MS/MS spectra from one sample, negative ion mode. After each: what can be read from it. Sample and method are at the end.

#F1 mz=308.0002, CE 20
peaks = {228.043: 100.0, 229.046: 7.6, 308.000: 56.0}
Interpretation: Mass differences fit SO3 to 228.043. Candidate ion formulas, none certain: C9H11NO7PS-, score 0.83. The first would be C9H12NO7PS as [M-H]-. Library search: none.

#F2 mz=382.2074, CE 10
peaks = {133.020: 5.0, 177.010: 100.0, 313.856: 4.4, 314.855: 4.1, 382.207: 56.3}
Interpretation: Candidate ion formulas, none certain: C20H32NO4S-, score 0.30. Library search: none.

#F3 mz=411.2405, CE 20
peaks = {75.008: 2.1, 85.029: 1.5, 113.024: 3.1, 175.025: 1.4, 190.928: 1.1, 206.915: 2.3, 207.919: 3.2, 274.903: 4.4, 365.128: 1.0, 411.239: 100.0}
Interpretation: Best ion formula, uncertain: C22H35O7-.

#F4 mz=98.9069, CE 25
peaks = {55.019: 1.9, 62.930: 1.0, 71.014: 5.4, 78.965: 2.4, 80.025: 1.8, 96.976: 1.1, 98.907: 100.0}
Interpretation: Mass differences fit HCl to 62.930. Formula: undetermined. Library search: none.

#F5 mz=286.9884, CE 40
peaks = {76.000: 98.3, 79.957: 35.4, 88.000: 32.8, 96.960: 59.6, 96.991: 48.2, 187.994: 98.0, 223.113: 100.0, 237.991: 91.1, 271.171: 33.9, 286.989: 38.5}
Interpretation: Formula: undetermined. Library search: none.

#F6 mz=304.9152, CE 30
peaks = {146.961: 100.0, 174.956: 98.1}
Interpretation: Likely inorganic or metal-containing ion. A better scan would help confirm this.

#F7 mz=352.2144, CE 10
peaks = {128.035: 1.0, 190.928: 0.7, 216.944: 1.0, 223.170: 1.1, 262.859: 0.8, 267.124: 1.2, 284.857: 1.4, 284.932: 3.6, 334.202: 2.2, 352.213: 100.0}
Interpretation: Best ion formula, uncertain: C19H30NO5-.

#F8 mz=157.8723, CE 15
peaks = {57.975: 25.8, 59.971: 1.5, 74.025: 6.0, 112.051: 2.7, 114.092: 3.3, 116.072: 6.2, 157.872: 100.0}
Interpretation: Formula: undetermined. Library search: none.

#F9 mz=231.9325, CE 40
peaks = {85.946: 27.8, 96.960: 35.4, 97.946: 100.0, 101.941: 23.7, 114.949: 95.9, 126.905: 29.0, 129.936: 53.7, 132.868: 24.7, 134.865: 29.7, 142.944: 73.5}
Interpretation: Likely inorganic or metal-containing ion. A better scan would help confirm this.

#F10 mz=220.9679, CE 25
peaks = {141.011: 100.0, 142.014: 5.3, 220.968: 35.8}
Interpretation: C7H6ClO4S-; most likely C7H7ClO4S as [M-H]-. No structure assigned.
Peak formulas, by exact mass: m/z 220.968 precursor | m/z 141.011 C7H6ClO- loss of SO3

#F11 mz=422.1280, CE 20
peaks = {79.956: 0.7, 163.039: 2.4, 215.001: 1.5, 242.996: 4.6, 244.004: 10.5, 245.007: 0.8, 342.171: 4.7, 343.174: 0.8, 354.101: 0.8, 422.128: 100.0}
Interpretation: Mass differences fit SO3 to 342.171. Candidate ion formulas, none certain: C20H24NO7S-, score 0.70. The first would be C20H25NO7S as [M-H]-. Assuming C20H24NO7S-: fragment formulas: 342.171 C20H24NO4-, 242.996 C9H7O6S-, 215.001 C8H7O5S-, 163.039 C9H7O3-. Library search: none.

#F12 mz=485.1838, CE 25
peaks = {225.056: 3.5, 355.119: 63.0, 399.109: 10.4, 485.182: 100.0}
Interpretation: C26H29O9-; most likely C26H30O9 as [M-H]-. No structure assigned.
Peak formulas, by exact mass: m/z 485.182 precursor | m/z 399.109 C21H19O8- loss of C5H10O | m/z 355.119 C20H19O6- loss of C6H10O3 | m/z 225.056 C14H9O3-
Structure candidates for C26H30O9 [M-H]-, most likely first: 11% CC(C)(CO)COC(=O)c1ccc(C(=O)OC(=O)c2ccc(C(=O)OCC(C)(C)CO)cc2)cc1 (in silico) | 89% not listed

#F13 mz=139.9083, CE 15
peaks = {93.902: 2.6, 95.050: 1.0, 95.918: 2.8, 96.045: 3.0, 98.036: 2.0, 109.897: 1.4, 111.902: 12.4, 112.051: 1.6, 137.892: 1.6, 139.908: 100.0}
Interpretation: Mass differences fit CH2O to 109.897, CO2 to 95.918, CH2O2 to 93.902. Formula: undetermined. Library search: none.

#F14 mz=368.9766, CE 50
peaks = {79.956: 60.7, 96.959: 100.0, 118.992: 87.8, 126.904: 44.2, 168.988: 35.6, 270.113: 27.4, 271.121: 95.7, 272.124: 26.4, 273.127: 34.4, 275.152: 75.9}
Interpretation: Best ion formula, uncertain: C16H11Cl2O4S-. Much of the strong signal is not assigned to this ion.

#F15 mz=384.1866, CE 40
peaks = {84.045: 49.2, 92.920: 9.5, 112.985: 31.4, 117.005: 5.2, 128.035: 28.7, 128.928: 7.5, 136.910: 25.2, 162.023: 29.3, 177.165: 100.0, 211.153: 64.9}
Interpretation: Fragments with one fitting formula: 128.035 C5H6NO3-, 84.045 C4H6NO-. Candidate ion formulas, none certain: C19H30NO5S-, score 0.34. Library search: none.

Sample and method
Organism listed for the study: Homo sapiens
Study: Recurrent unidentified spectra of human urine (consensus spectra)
